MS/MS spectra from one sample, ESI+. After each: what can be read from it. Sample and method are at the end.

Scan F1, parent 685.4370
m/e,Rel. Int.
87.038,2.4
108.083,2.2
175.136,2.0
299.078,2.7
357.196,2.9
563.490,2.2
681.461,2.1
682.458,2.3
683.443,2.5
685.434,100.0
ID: Ion formula C42H63NaO4P+; adduct and structure open. This ion alone may not settle the call. RT = 6.3 min

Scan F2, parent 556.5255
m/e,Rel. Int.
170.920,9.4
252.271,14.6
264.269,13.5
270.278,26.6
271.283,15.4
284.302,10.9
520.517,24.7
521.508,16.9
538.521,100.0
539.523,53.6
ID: Ion C34H70NO4+, likely [M+H]+ of C34H69NO4; structure open. A better scan would help confirm this. RT = 6.6 min.
Fragment ions: 538.521 = C34H68NO3+ loss of H2O; 270.278 = C17H36NO+; 264.269 = C18H34N+

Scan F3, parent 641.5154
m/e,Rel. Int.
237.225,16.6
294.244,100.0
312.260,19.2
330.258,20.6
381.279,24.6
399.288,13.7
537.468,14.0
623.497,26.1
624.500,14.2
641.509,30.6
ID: Ion C36H69N2O7+, likely [M+H]+ of C36H68N2O7; structure open. A better scan would help confirm this. RT = 6.5 min.
Fragment ions: 641.509 = C36H69N2O7+ precursor; 623.497 = C36H67N2O6+ loss of H2O; 399.288 = C21H39N2O5+; 381.279 = C19H41O7+; 294.244 = C18H32NO2+
Candidates for C36H68N2O7 [M+H]+, with the chance of each: Topostin D (D640), CCCCCCCCCCCCCC(CC(=O)NCC(=O)NC(CO)C(=O)O)OC(=O)CCCCCCCCCCCC(C)C 0.13; CC(C)CCCCCCCCCCCC(=O)OC(CCCCCCCCCCC(C)C)CC(=O)NCC(=O)NC(CO)C(=O)O 0.12; NAGlySer 15:0/16:0, CCCCCCCCCCCCCCC(=O)OC(CCCCCCCC)CCCCCCC(=O)NCC(=O)NC(CO)C(=O)O 0.04; not listed 0.71

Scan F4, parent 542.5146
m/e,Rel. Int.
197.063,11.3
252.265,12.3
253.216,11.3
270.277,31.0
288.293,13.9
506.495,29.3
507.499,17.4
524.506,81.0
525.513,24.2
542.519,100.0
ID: Losses from the precursor: H2O to 524.506, 2 H2O to 506.495. Tentative formulas, best first: C33H68NO4+, score 0.90. The first would be C33H67NO4 as [M+H]+. Under C33H68NO4+: main product ions: 524.506 C33H66NO3+, 506.495 C33H64NO2+, 270.277 C17H36NO+, 253.216 C16H29O2+, 252.265 C17H34N+. RT = 6.5 min

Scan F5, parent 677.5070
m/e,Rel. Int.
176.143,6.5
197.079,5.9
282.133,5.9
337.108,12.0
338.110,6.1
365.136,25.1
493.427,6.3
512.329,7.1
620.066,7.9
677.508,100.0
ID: Best ion formula, uncertain: C37H70N2NaO7+. A better scan would help confirm this. RT = 6.7 min

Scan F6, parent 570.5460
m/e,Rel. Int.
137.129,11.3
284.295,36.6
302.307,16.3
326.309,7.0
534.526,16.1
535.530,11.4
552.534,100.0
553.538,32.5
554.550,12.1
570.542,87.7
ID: Tentatively the lipid Cer 35:0;O3 (C35H71NO4, [M+H]+). RT = 6.9 min.
Fragment ions: 570.542 = C35H72NO4+ precursor; 552.534 = C35H70NO3+ loss of H2O; 534.526 = C35H68NO2+ loss of 2 H2O; 284.295 = C18H38NO+

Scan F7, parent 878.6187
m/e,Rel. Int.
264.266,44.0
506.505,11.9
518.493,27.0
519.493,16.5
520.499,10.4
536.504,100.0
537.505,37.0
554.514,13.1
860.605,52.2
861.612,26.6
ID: Tentatively the lipid Hex2Cer 34:1;O3 (C46H87NO14, [M+H]+). RT = 6.1 min.
Fragment ions: 860.605 = C46H86NO13+ loss of H2O; 554.514 = C34H68NO4+; 536.504 = C34H66NO3+; 518.493 = C34H64NO2+; 264.266 = C18H34N+

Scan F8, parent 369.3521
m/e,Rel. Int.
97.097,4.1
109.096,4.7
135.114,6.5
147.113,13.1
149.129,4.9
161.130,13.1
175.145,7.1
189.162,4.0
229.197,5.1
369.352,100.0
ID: Ion formula C27H45+; adduct and structure open. A better scan would help confirm this. RT = 6.9 min

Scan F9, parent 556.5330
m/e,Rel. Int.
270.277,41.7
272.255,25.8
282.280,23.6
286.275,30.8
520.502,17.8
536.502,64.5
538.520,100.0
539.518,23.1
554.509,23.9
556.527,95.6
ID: Likely the lipid Cer 34:0;O3 (C34H69NO4, [M+H]+). RT = 6.7 min.
Fragment ions: 556.527 = C34H70NO4+ precursor; 538.520 = C34H68NO3+ loss of H2O; 520.502 = C34H66NO2+ loss of 2 H2O; 286.275 = C17H36NO2+; 282.280 = C18H36NO+; 272.255 = C16H34NO2+; 270.277 = C17H36NO+

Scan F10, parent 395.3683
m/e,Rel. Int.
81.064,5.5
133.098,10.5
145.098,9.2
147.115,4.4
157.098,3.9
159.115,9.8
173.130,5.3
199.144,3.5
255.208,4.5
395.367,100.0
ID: Best ion formula, uncertain: C29H47+. A better scan would help confirm this. RT = 6.0 min

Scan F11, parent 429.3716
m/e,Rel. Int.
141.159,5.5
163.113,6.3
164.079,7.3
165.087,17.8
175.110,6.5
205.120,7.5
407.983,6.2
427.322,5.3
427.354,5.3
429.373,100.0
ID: Best ion formula, uncertain: C29H49O2+. RT = 7.0 min

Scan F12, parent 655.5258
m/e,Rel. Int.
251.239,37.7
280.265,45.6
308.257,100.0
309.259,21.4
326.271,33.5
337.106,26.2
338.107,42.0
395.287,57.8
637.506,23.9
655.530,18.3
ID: Ion C37H71N2O7+, likely [M+H]+ of C37H70N2O7; structure open. RT = 6.7 min.
Fragment ions: 655.530 = C37H71N2O7+ precursor; 637.506 = C37H69N2O6+ loss of H2O; 395.287 = C22H39N2O4+; 308.257 = C19H34NO2+; 280.265 = C18H34NO+
Candidates for C37H70N2O7 [M+H]+, with the chance of each: CC(C)CCCCCCCCCCCC(=O)OC(CCCCCCCCCCCC(C)C)CC(=O)NCC(=O)NC(CO)C(=O)O 0.39; NAGlySer 15:0/17:0, CCCCCCCCCCCCCCC(=O)OC(CCCCCCCC)CCCCCCCC(=O)NCC(=O)NC(CO)C(=O)O 0.10; CCCC(C)CCCCCCCCCC(CC(=O)NCC(=O)NC(CO)C(=O)O)OC(=O)CCCCCCCCCCCC(C)C 0.07; not listed 0.44

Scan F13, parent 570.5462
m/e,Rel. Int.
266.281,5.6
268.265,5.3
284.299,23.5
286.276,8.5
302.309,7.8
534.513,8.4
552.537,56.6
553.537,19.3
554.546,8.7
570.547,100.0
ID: Ion C35H72NO4+, likely [M+H]+ of C35H71NO4; structure open. RT = 6.9 min.
Fragment ions: 570.547 = C35H72NO4+ precursor; 552.537 = C35H70NO3+ loss of H2O; 268.265 = C17H34NO+; 266.281 = C18H36N+

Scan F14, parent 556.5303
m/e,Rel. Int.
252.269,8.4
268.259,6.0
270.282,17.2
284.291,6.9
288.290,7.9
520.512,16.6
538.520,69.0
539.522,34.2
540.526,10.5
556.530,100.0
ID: Best ion formula, uncertain: C34H70NO4+. A better scan would help confirm this. RT = 6.7 min.
Fragment ions: 556.530 = C34H70NO4+ precursor; 538.520 = C34H68NO3+ loss of H2O; 288.290 = C17H38NO2+; 284.291 = C18H38NO+; 252.269 = C17H34N+

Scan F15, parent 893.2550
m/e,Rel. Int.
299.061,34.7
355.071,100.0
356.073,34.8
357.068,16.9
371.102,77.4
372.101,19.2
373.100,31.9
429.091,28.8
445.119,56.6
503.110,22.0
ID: Likely siloxane background ion. A better scan would help confirm this. RT = 6.8 min

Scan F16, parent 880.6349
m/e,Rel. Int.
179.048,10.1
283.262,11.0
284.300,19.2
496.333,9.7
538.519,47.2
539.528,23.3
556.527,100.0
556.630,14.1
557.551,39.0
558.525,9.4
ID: Best ion formula, uncertain: C46H90NO14+. This ion alone may not settle the call. RT = 6.2 min.
Fragment ions: 557.551 = C35H73O4+; 556.527 = C34H70NO4+; 538.519 = C34H68NO3+; 283.262 = C18H35O2+; 179.048 = C13H7O+

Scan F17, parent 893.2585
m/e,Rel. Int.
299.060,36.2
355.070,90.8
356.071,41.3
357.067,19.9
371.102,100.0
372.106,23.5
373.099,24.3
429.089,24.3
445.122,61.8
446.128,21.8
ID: Likely siloxane background ion. A better scan would help confirm this. RT = 6.8 min

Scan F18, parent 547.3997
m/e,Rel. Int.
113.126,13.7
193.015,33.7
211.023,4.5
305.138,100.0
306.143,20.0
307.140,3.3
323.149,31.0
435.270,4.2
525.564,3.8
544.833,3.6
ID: Tentatively Tris(2-ethylhexyl)trimellitate, CCCCC(CC)COC(=O)c1ccc(C(=O)OCC(CC)CCCC)c(C(=O)OCC(CC)CCCC)c1 or a related isomer (C33H54O6, [M+H]+). A better scan would help confirm this. RT = 7.1 min.
Fragment ions: 435.270 = C25H39O6+; 323.149 = C17H23O6+; 305.138 = C17H21O5+; 211.023 = C9H7O6+
Candidates for C33H54O6 [M+H]+, with the chance of each: Tris(2-ethylhexyl)trimellitate, CCCCC(CC)COC(=O)c1ccc(C(=O)OCC(CC)CCCC)c(C(=O)OCC(CC)CCCC)c1 0.41; trioctyl benzene-1,2,4-tricarboxylate, CCCCCCCCOC(=O)c1ccc(C(=O)OCCCCCCCC)c(C(=O)OCCCCCCCC)c1 0.19; tris(2-methylheptyl) benzene-1,2,4-tricarboxylate, CCCCCC(C)COC(=O)c1ccc(C(=O)OCC(C)CCCCC)c(C(=O)OCC(C)CCCCC)c1 0.06; trioctan-2-yl benzene-1,2,4-tricarboxylate, CCCCCCC(C)OC(=O)c1ccc(C(=O)OC(C)CCCCCC)c(C(=O)OC(C)CCCCCC)c1 0.03; not listed 0.31

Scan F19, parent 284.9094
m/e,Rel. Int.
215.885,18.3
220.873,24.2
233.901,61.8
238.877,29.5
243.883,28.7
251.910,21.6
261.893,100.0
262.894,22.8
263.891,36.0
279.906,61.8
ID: Likely inorganic or metal-containing ion. RT = 6.8 min

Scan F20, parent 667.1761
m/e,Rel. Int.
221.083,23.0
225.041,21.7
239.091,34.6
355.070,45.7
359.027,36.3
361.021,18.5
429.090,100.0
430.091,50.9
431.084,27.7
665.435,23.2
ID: Likely siloxane background ion. A better scan would help confirm this. RT = 6.1 min

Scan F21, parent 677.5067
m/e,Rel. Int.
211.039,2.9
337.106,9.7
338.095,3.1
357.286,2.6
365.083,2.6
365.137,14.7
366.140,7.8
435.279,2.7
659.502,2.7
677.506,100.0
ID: Best ion formula, uncertain: C37H70N2NaO7+. A better scan would help confirm this. RT = 6.7 min

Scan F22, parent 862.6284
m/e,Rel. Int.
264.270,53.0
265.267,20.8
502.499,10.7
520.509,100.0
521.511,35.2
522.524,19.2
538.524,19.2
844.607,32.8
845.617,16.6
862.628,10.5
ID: Tentatively the lipid Hex2Cer 34:1;O2 (C46H87NO13, [M+H]+). RT = 6.2 min.
Fragment ions: 862.628 = C46H88NO13+ precursor; 844.607 = C46H86NO12+ loss of H2O; 522.524 = C34H68NO2+; 520.509 = C34H66NO2+; 502.499 = C34H64NO+

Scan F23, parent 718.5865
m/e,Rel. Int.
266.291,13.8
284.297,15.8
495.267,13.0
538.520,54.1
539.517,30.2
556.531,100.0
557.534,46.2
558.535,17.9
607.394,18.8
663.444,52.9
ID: Likely the lipid HexCer 34:0;O3 (C40H79NO9, [M+H]+). A better scan would help confirm this. RT = 6.5 min.
Fragment ions: 556.531 = C34H70NO4+; 539.517 = C38H67O+; 538.520 = C34H68NO3+

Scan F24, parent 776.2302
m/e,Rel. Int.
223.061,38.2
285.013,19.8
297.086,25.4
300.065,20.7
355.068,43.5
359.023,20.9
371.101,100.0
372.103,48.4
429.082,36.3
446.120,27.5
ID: Likely siloxane background ion. A better scan would help confirm this. RT = 6.4 min

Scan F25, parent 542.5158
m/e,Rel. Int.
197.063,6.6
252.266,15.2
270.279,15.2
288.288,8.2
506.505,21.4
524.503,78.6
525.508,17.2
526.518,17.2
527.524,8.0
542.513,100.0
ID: Best ion formula, uncertain: C33H68NO4+. RT = 6.5 min.
Fragment ions: 542.513 = C33H68NO4+ precursor; 524.503 = C33H66NO3+ loss of H2O; 288.288 = C17H38NO2+; 270.279 = C17H36NO+; 252.266 = C17H34N+

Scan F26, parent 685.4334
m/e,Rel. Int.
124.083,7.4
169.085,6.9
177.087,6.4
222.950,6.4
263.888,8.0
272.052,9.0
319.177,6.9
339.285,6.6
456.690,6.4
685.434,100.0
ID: Ion formula C42H63NaO4P+; adduct and structure open. This ion alone may not settle the call. RT = 6.2 min

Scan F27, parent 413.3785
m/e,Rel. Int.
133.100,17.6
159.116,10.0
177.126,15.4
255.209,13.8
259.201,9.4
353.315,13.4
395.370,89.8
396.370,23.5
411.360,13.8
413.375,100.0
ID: Best ion formula, uncertain: C29H49O+. RT = 6.0 min

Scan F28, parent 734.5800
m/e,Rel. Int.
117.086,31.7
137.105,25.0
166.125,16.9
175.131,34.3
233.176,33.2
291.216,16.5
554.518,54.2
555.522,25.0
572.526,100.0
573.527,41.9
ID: Ion C40H80NO10+, likely [M+H]+ of C40H79NO10; structure open. RT = 6.1 min.
Fragment ions: 572.526 = C34H70NO5+; 291.216 = C15H31O5+; 233.176 = C12H25O4+; 175.131 = C9H19O3+

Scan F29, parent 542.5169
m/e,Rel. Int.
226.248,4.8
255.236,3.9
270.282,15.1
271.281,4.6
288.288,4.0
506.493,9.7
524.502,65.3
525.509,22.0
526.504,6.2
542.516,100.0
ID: Best ion formula, uncertain: C33H68NO4+. RT = 6.5 min.
Fragment ions: 542.516 = C33H68NO4+ precursor; 524.502 = C33H66NO3+ loss of H2O; 506.493 = C33H64NO2+ loss of 2 H2O; 288.288 = C17H38NO2+

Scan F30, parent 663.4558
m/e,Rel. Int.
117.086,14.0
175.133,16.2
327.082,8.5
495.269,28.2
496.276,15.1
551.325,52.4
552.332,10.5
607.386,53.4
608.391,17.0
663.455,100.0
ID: Ion C42H64O4P+, likely [M+H]+ of C42H63O4P; structure open. RT = 6.2 min.
Fragment ions: 663.455 = C42H64O4P+ precursor; 607.386 = C38H56O4P+ loss of C4H8; 551.325 = C34H48O4P+
Candidates for C42H63O4P [M+H]+, with the chance of each: Tris(2,4-di-tert-butylphenyl)phosphate, CC(C)(C)c1ccc(OP(=O)(Oc2ccc(C(C)(C)C)cc2C(C)(C)C)Oc2ccc(C(C)(C)C)cc2C(C)(C)C)c(C(C)(C)C)c1 0.45; tris(2,6-ditert-butylphenyl) phosphate, CC(C)(C)c1cccc(C(C)(C)C)c1OP(=O)(Oc1c(C(C)(C)C)cccc1C(C)(C)C)Oc1c(C(C)(C)C)cccc1C(C)(C)C 0.05; not listed 0.50

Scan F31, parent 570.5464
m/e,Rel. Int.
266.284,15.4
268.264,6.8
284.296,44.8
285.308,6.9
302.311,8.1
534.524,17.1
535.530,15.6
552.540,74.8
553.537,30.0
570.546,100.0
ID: Ion formula C35H72NO4+; adduct and structure open. A better scan would help confirm this. RT = 6.9 min.
Fragment ions: 570.546 = C35H72NO4+ precursor; 534.524 = C35H68NO2+ loss of 2 H2O; 284.296 = C18H38NO+; 268.264 = C17H34NO+; 266.284 = C18H36N+

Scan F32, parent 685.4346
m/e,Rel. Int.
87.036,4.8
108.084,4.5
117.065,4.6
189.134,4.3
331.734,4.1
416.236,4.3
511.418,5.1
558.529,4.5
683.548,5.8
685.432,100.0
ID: Ion formula C42H63NaO4P+; adduct and structure open. This ion alone may not settle the call. RT = 6.3 min

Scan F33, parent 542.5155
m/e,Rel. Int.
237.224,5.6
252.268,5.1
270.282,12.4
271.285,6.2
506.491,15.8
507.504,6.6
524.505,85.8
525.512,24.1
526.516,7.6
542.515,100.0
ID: Best ion formula, uncertain: C33H68NO4+. RT = 6.6 min.
Fragment ions: 524.505 = C33H66NO3+ loss of H2O; 506.491 = C33H64NO2+ loss of 2 H2O; 252.268 = C17H34N+

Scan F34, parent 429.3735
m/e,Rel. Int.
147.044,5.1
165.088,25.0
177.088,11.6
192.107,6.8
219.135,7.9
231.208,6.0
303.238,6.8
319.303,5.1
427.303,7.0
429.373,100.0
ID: Best ion formula, uncertain: C29H49O2+. RT = 7.0 min

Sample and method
Organism or sample type: Homo sapiens
Instrument: maXis
Material: feces
Clinical group: healthy
Study: DrugMetabolism
Tags: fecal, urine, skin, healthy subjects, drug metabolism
